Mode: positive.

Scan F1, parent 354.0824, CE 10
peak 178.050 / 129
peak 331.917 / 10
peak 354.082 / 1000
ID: C15H16NO9+; most likely C15H15NO9 as [M+H]+. No structure assigned. Class: Organooxygen compounds. A better scan would help confirm this.
Assigned peaks: 178.050 C9H8NO3+; 354.082 C15H16NO9+ precursor

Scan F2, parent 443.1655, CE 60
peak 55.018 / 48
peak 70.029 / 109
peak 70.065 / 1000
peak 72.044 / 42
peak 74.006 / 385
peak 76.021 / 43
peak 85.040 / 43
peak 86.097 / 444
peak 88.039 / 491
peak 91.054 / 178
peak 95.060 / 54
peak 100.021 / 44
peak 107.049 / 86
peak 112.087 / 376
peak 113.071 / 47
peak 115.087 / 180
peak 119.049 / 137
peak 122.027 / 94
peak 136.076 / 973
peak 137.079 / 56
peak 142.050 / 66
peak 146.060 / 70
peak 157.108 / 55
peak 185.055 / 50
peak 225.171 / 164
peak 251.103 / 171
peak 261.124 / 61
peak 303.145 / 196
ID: Low-mass fragments fit 157.108 C6H13N4O+, 142.050 C6H8NO3+, 136.076 C8H10NO+, 115.087 C5H11N2O+, 112.087 C5H10N3+, 107.049 C7H7O+, 95.060 C5H7N2+, 91.054 C7H7+, 88.039 C3H6NO2+, 86.097 C5H12N+, 70.065 C4H8N+, 70.029 C3H4NO+. Often a marker: 136.076 (tyrosine immonium), 91.054 (benzyl or tropylium), 86.097 (leucine or isoleucine immonium); isomers are possible.

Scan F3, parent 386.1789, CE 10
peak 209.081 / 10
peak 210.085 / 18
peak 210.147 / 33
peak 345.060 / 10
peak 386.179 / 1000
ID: Tentative composition C16H29NNaO8+.
Assigned peaks: 209.081 C11H13O4+; 210.147 C10H21NNaO2+; 386.179 C16H29NNaO8+ precursor

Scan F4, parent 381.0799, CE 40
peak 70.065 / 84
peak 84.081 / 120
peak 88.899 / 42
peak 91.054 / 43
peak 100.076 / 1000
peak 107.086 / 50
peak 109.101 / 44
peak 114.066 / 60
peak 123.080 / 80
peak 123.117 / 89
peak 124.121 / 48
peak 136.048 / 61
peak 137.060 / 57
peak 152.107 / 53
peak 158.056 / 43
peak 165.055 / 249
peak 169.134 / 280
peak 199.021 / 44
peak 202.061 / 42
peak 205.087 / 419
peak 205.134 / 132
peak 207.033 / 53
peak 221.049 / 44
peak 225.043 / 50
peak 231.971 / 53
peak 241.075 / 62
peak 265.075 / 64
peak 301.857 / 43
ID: Low-mass fragments fit 169.134 C9H17N2O+, 152.107 C9H14NO+, 137.060 C8H9O2+, 123.117 C9H15+, 123.080 C8H11O+, 114.066 C4H8N3O+, 100.076 C5H10NO+, 84.081 C5H10N+, 70.065 C4H8N+.

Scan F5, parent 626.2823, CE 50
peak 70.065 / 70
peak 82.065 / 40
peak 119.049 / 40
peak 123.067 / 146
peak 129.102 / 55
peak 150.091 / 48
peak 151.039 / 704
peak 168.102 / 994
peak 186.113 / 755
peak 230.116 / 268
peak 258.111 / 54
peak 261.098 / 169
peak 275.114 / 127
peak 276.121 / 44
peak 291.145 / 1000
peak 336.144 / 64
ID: Low-mass fragments fit 168.102 C9H14NO2+, 129.102 C6H13N2O+, 123.067 C5H7N4+, 70.065 C4H8N+.

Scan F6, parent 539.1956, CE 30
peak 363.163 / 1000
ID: C20H36NaO15+; most likely C20H36O15 as [M+Na]+. No structure assigned. This ion alone may not settle the call.
Assigned peaks: 363.163 C14H28NaO9+

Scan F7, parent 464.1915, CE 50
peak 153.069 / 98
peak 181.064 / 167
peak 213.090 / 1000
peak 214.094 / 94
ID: Tentative composition C21H31NNaO9+. This ion alone may not settle the call.
Assigned peaks: 153.069 C12H9+; 181.064 C13H9O+; 213.090 C14H13O2+

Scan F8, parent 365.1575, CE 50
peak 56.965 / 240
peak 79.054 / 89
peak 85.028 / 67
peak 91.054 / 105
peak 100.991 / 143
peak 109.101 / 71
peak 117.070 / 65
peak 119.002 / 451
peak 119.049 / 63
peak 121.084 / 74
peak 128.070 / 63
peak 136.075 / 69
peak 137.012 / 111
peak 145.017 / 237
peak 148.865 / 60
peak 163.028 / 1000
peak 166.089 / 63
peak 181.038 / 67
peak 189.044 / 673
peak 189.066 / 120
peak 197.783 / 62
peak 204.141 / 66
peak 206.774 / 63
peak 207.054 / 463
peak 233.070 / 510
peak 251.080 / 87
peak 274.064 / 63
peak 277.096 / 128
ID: Ion formula C14H30KO8+; adduct and structure open. This ion alone may not settle the call. Much of the strong signal is not assigned to this ion.

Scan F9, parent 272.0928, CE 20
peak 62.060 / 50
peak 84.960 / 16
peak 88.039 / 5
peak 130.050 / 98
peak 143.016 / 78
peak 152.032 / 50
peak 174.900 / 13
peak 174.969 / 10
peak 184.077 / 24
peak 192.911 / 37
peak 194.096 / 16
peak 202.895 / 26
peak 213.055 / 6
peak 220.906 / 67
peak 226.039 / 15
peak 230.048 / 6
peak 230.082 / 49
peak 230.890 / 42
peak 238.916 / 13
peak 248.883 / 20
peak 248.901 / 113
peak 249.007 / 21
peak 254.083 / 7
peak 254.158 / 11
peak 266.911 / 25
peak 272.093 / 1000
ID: Ion formula C10H19NNaO4S+; adduct and structure open. This ion alone may not settle the call.

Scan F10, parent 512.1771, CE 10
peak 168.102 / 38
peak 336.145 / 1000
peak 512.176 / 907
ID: Tentative composition C23H30NO12+.
Assigned peaks: 336.145 C17H22NO6+; 512.176 C23H30NO12+ precursor

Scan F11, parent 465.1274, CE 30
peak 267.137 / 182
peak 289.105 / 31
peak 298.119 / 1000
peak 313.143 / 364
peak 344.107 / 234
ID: Candidate ion formulas, none certain: C20H25N4O5S2+ 0.08.

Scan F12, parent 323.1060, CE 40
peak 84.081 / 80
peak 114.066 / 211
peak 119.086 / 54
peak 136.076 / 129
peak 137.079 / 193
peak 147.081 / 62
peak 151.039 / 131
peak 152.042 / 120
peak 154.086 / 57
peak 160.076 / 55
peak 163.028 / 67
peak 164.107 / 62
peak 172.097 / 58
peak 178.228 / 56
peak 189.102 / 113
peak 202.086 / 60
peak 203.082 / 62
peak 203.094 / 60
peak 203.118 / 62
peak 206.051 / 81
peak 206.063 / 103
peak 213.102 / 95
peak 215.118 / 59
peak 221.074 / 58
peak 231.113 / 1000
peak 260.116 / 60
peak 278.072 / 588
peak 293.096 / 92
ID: Low-mass fragments fit 172.097 C8H14NO3+, 164.107 C10H14NO+, 136.076 C8H10NO+, 119.086 C9H11+, 114.066 C4H8N3O+, 84.081 C5H10N+. Candidate ion formulas, none certain: C15H19N2O4S+ 0.16.

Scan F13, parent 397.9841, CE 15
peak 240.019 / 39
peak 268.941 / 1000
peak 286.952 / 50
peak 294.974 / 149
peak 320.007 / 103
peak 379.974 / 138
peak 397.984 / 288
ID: Reads as inorganic or metal-containing ion.

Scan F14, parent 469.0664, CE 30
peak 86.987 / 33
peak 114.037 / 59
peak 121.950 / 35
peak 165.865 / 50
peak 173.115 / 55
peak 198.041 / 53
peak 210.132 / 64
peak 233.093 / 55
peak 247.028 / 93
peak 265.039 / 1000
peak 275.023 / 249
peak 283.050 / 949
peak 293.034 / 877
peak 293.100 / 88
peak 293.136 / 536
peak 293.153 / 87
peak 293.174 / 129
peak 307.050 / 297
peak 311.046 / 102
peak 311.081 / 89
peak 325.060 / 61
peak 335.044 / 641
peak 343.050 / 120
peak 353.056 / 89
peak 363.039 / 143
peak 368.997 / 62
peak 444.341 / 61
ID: Neutral losses: C6H8O6 to 293.034. Candidate ion formulas, none certain: C17H17N4O10S+ 0.30.

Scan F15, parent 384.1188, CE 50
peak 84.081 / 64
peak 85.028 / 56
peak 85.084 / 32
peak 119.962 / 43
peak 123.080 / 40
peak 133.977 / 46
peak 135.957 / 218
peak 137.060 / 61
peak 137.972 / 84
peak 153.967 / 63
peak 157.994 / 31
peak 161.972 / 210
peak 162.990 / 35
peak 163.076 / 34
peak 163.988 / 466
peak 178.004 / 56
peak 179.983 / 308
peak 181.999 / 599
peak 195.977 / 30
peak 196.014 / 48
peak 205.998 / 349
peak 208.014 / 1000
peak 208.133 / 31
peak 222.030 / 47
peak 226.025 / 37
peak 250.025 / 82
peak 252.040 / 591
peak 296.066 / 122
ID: Low-mass fragments fit 85.028 C4H5O2+, 84.081 C5H10N+.

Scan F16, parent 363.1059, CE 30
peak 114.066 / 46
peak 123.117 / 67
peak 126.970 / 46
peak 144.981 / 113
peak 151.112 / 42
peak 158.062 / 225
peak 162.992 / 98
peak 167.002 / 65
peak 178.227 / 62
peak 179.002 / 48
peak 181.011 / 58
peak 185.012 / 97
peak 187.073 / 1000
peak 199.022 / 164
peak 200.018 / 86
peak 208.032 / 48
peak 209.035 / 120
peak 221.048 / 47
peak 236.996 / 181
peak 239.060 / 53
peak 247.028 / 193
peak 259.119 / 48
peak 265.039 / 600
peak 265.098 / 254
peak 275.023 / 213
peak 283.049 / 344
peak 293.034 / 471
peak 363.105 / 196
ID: C16H20NaO8+; most likely C16H20O8 as [M+Na]+. No structure assigned. Much of the strong signal is not assigned to this ion.

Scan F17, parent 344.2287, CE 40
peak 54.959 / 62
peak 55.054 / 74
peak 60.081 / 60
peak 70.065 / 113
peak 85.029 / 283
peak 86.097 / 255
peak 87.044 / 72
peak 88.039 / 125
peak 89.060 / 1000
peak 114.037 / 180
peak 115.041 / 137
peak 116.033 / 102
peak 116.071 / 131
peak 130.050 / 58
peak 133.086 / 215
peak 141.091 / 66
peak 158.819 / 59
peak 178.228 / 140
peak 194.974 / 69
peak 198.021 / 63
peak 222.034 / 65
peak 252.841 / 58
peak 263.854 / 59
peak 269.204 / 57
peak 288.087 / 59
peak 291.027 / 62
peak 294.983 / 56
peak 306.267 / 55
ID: Tentative composition C14H34NO8+.
Assigned peaks: 55.054 C4H7+; 85.029 C4H5O2+; 87.044 C4H7O2+; 89.060 C4H9O2+; 133.086 C6H13O3+; 141.091 C8H13O2+

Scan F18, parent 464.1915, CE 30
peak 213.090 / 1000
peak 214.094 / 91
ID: Tentative composition C21H31NNaO9+. This ion alone may not settle the call.
Assigned peaks: 213.090 C14H13O2+

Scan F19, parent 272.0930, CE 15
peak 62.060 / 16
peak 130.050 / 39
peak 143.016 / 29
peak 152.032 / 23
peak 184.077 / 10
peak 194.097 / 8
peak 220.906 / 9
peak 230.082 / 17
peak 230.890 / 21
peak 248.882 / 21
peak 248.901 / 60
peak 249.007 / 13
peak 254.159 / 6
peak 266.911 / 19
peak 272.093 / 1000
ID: Ion formula C10H19NNaO4S+; adduct and structure open. This ion alone may not settle the call.

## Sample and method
Species named by the depositors: Homo sapiens
Data set: Recurrent unidentified spectra of human urine (consensus spectra)
